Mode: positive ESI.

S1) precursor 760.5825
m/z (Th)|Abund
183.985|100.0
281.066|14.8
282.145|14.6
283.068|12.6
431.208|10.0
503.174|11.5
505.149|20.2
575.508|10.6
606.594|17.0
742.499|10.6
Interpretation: Ion formula probably C42H83NO8P+. A better scan would help confirm this. Some main peaks are unassigned, so the spectrum may be mixed. Retention 44 s.

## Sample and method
Organism or sample type: Mus musculus
MS platform: LTQ Orbitrap Velos
Extract: MPLEx chloroform/methanol, lipid phase
Treatment: West Nile virus E218A mutant
Material: brain cortex
Method: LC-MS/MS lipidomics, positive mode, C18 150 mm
Strain: C57BL/6J
Time: 1 days
Project: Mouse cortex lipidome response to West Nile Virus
Tags: omics, lipidomics, WNV
MassIVE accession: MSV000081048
